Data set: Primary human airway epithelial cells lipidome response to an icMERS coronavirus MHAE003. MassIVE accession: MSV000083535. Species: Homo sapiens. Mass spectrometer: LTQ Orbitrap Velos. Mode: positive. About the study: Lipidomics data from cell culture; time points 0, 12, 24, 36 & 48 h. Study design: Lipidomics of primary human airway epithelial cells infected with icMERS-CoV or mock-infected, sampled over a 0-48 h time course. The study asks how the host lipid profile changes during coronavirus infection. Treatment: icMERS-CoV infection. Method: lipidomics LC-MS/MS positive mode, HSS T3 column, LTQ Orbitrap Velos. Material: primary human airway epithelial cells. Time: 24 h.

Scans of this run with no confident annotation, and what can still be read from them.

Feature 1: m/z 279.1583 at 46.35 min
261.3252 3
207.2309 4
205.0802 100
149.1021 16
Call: Ion formula probably C16H23O4+. Much of the strong signal is not assigned to this ion.

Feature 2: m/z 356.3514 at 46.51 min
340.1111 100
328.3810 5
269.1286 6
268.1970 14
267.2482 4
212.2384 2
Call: Composition C22H46NO2+; not identified further. Much of the strong signal is not assigned to this ion.

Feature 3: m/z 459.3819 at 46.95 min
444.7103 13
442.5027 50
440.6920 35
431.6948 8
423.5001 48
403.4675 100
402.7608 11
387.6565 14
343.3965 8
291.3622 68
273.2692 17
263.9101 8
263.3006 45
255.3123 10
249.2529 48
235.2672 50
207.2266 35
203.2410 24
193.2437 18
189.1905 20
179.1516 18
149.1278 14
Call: Ion formula probably C30H51O3+. This scan alone may not settle the call.

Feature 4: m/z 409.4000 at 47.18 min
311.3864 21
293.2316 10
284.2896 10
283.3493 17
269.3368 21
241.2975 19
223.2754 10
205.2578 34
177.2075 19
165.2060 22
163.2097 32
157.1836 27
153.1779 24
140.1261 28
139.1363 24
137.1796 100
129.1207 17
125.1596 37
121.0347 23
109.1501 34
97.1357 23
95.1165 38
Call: Composition C27H53O2+; not identified further. This scan alone may not settle the call. Much of the strong signal is not assigned to this ion.

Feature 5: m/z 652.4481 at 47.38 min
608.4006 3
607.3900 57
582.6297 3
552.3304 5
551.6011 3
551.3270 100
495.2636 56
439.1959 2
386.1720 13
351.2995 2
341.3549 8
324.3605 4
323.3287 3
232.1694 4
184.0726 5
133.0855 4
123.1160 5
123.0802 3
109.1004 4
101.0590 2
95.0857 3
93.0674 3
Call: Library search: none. No confident formula. Mass differences fit C2H7N to 607.3900. Fragments with one fitting formula: 123.1160 C9H15+.

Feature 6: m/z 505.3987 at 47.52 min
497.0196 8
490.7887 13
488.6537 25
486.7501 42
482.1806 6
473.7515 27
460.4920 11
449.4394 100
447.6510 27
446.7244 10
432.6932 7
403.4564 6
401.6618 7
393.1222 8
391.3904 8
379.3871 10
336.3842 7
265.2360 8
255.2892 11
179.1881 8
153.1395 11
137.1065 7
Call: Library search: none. No confident formula. Fragments with one fitting formula: 153.1395 C9H17N2+, 137.1065 C8H13N2+.

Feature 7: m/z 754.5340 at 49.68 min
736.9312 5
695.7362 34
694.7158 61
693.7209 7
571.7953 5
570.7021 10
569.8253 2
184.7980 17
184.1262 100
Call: Ion formula probably C42H77NO8P+. Much of the strong signal is not assigned to this ion.

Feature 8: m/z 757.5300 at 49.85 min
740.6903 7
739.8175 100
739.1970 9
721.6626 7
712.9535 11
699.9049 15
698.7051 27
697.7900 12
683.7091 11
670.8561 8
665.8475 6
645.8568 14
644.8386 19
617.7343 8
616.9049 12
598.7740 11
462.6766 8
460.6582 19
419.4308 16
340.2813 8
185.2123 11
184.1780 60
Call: Ion formula probably C42H78O9P+. This scan alone may not settle the call. Much of the strong signal is not assigned to this ion.

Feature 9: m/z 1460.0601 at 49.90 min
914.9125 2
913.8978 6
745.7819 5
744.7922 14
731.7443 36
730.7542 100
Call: Ion formula probably C80H153N2O16P2+. Another ion of the same compound would help confirm this. Much of the strong signal is not assigned to this ion.

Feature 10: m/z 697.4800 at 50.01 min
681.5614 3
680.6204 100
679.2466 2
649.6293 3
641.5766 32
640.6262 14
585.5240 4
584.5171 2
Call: Ion formula probably C37H71NaO8P+. Another ion of the same compound would help confirm this. Much of the strong signal is not assigned to this ion.

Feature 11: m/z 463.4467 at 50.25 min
463.4478 100 C27H55N6+ precursor
445.4516 2
351.3225 44 C19H39N6+ (loss of C8H16)
239.1975 24 C11H23N6+
127.0724 16
123.1168 1
109.1011 1
Call: C27H55N6+; most likely C27H54N6 as [M+H]+. No structure assigned. Likely class: Triazines. Estimated probability 0.81.
Structure candidates for C27H54N6 [M+H]+, most likely first: 23% CC(C)(C)CC(C)(C)Nc1nc(NC(C)(C)CC(C)(C)C)nc(NC(C)(C)CC(C)(C)C)n1 | 9% CCCCCC(C)(C)Nc1nc(NC(C)(C)CCCCC)nc(NC(C)(C)CCCCC)n1 | 7% CCCCC(CC)CNc1nc(NCC(CC)CCCC)nc(NCC(CC)CCCC)n1 | 6% CCCCCC(C)(C)Nc1nc(N)nc(N(C(C)(C)CCCCC)C(C)(C)CCCCC)n1 | 55% something else

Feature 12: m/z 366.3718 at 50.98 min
366.3720 100 C24H48NO+ precursor
324.3254 3 C21H42NO+ (loss of C3H6)
310.3098 7 C20H40NO+ (loss of C4H8)
296.2938 8 C19H38NO+ (loss of C5H10)
282.2785 10 C18H36NO+ (loss of C6H12)
273.0669 3
268.2627 11 C17H34NO+ (loss of C7H14)
254.2471 12 C16H32NO+ (loss of C8H16)
251.0466 2
240.2315 12 C15H30NO+ (loss of C9H18)
226.2160 11 C14H28NO+ (loss of C10H20)
212.2002 10 C13H26NO+ (loss of C11H22)
198.1848 10 C12H24NO+ (loss of C12H24)
184.1690 7 C11H22NO+ (loss of C13H26)
178.0771 3
170.1535 5 C10H20NO+ (loss of C14H28)
156.1379 4 C9H18NO+
142.1223 3 C8H16NO+
111.1167 4 C8H15+
109.1010 3 C8H13+
97.1010 8 C7H13+
95.0854 4 C7H11+
Call: [M+H]+ of C24H47NO; a weak lead is N-pentylnonadec-9-enamide, CCCCCCCCCC=CCCCCCCCC(=O)NCCCCC or something close to it. Estimated probability 0.52.

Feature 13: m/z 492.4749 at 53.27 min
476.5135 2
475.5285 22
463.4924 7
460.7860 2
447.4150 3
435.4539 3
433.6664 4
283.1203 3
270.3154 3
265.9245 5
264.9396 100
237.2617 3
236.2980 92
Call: Composition C32H62NO2+; not identified further. This scan alone may not settle the call. Much of the strong signal is not assigned to this ion.

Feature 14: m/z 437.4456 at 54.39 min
437.4479 12 C28H57N2O+ precursor
408.4187 8 C27H54NO+ (loss of CH3N)
405.4191 79 C27H53N2+ (loss of CH4O)
388.3927 5 C27H50N+ (loss of CH7NO)
365.3879 100 C24H49N2+ (loss of C4H8O)
Call: Ion formula probably C28H57N2O+. Estimated probability 0.74.

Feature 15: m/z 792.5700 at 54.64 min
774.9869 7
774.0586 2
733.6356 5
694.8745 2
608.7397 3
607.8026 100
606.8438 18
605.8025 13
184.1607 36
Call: Ion formula probably C42H83NO10P+. Much of the strong signal is not assigned to this ion.

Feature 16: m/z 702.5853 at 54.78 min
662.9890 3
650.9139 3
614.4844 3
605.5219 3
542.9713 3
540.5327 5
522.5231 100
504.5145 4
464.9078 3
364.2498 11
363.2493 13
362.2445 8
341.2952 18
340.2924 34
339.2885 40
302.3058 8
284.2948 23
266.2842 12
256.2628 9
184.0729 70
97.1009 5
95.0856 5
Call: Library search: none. No confident formula. Mass differences fit C6H12O6 to 522.5231. Fragments with one fitting formula: 95.0856 C7H11+.

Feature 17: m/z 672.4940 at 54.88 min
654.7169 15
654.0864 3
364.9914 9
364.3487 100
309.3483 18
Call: Composition C37H71NO7P+; not identified further. This scan alone may not settle the call. Much of the strong signal is not assigned to this ion.

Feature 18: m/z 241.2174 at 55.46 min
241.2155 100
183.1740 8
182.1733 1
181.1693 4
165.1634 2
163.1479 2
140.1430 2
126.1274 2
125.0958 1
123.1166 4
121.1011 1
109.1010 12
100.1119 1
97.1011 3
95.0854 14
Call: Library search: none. No confident formula. Fragments with one fitting formula: 165.1634 C12H21+, 123.1166 C9H15+, 109.1010 C8H13+, 97.1011 C7H13+, 95.0854 C7H11+.

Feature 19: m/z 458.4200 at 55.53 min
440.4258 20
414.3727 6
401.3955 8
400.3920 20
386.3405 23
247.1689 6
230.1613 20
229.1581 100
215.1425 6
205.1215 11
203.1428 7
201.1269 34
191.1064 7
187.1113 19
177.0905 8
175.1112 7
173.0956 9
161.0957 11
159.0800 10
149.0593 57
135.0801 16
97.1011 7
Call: Ion formula probably C27H56NO4+. This scan alone may not settle the call.

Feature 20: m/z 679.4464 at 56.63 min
623.3809 5 C38H56O5P+ (loss of C4H8)
567.3215 39 C34H48O5P+ (loss of C8H16)
511.2594 100 C30H40O5P+ (loss of C12H24)
474.2884 2
459.2634 4
455.1966 53 C26H32O5P+
399.1344 8 C22H24O5P+
Call: C42H64O5P+; most likely C42H63O5P as [M+H]+. No structure assigned. Estimated probability 0.81.

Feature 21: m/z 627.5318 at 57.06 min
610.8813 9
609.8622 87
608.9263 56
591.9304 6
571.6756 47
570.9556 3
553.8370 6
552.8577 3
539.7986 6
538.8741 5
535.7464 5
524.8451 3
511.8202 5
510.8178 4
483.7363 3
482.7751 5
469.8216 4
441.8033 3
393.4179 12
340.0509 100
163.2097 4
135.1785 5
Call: Composition C41H71O4+; not identified further. This scan alone may not settle the call.

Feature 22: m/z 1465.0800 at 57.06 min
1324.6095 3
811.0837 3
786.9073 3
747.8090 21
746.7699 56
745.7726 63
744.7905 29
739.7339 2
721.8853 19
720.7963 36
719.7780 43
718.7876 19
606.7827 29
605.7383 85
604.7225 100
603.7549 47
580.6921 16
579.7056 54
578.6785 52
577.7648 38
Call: Ion formula probably C82H152N3O14P2+. Another ion of the same compound would help confirm this. Much of the strong signal is not assigned to this ion.
